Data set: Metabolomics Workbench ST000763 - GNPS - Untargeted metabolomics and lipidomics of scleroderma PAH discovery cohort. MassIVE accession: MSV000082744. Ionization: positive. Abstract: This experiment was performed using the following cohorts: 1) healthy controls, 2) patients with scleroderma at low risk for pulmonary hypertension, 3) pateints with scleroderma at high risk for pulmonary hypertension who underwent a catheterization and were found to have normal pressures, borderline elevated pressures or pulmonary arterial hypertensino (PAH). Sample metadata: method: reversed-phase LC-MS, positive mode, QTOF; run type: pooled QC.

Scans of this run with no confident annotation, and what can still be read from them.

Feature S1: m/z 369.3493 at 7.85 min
369.3529:100[precursor] 147.1171:64[C11H15+] 135.1149:22 121.1006:21[C9H13+] 201.1669:11 59.0634:9 107.0867:8[C8H11+] 273.2537:6 95.0930:4
-> Tentative composition C27H45+. This scan alone may not settle the call.
Candidates, with the chance of each: Cholesterol, CC(C)CCCC(C)C1CCC2C3CC=C4CC(O)CCC4(C)C3CCC12C as [M+H-H2O]+, p=0.05 | C=C(CCCC(C)C)C1CCC2C3CC=C4CCCCC4(C)C3CCC12C as [M+H]+, p=0.03 | CC(C)=CCCC(C)C1CCC2C3CC=C4CCCCC4(C)C3CCC12C as [M+H]+, p=0.03 | not listed, p=0.89

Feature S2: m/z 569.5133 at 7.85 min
551.5026:100[C35H67O4+] 313.2719:44 569.5071:5
-> Tentative composition C35H69O5+.

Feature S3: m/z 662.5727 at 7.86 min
627.5330:100[C41H71O4+] 662.5739:75[precursor] 645.5447:46[C41H73O5+] 339.2862:29 313.2762:20[C19H37O3+] 363.2881:19 389.3015:8 289.2532:6[C20H33O+] 365.3022:6 337.2673:6 315.2743:5
-> C41H76NO5+; most likely C41H72O5 as [M+NH4]+. No structure assigned. This scan alone may not settle the call.

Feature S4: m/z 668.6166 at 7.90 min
668.6191:100[precursor] 100.1131:41[C6H14N+] 608.4615:2
-> Tentative composition C41H82NO5+.

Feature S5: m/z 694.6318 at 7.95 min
579.5353:100[C37H71O4+] 694.6350:85[precursor] 100.1134:33[C6H14N+] 577.5774:5
-> Tentative composition C43H84NO5+.

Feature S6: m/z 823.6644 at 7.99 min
823.6668:100[precursor] 764.5930:27[C43H84NNaO6P+] 640.6014:14
-> [M+Na]+ of SM 41:1;O2, C46H93N2O6P.

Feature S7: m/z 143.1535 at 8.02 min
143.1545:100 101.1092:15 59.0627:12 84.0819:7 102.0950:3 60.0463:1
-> Tentative composition C8H19N2+. The call may need more than this one scan.

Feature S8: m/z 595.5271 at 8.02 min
577.5229:100[C37H69O4+] 595.5187:19
-> C37H71O5+; most likely C37H70O5 as [M+H]+. No structure assigned. This scan alone may not settle the call.

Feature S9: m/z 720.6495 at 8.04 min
720.6492:100[precursor] 100.1131:34[C6H14N+] 603.5901:9[C44H75+] 579.5346:6[C37H71O4+] 660.4919:3 621.6027:3[C44H77O+] 83.0872:2 262.2551:2[C18H32N+] 321.2070:2[C19H29O4+] 602.5855:2[C40H76NO2+]
-> C45H86NO5+; most likely C45H85NO5 as [M+H]+. No structure assigned.
Candidates for C45H85NO5 [M+H]+, with the chance of each: CCCCCCCCC=CCCCCCCCC(=O)OCC(COCCN(CC)CC)OC(=O)CCCCCCCC=CCCCCCCCC, p=0.25 | not listed, p=0.75

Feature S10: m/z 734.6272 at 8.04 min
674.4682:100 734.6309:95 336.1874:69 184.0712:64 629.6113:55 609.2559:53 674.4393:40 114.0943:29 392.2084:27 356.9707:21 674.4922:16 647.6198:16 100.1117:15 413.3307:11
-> Fragments with one fitting formula: 100.1117 C6H14N+. Formula: undetermined. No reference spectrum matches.

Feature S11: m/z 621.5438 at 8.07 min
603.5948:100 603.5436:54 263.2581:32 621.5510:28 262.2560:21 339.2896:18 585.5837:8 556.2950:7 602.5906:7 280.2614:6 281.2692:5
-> Tentative composition C39H73O5+. Much of the strong signal is not assigned to this ion.

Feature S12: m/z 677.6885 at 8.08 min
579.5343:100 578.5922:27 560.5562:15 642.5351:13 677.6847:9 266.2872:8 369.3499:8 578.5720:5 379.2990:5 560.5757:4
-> Reads as inorganic or metal-containing ion.

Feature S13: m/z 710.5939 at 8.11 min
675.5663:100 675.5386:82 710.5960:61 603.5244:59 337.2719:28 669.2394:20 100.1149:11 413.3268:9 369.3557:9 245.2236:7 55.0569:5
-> Tentative composition C42H80NO7+.

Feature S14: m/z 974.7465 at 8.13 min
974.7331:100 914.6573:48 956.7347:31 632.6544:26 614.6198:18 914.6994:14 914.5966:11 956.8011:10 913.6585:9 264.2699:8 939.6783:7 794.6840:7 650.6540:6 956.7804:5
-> Ion formula C54H104NO13+; adduct and structure open. This scan alone may not settle the call.

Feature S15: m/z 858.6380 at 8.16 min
858.6409:100[precursor] 385.2720:26[C18H42O6P+] 474.3681:17 717.6036:8 184.0742:5[C5H15NO4P+] 800.6248:3 800.6678:2 548.3955:1 800.6392:1 840.7285:1
-> Probably PE O-46:8, C51H88NO7P, as [M+H]+. This scan alone may not settle the call.
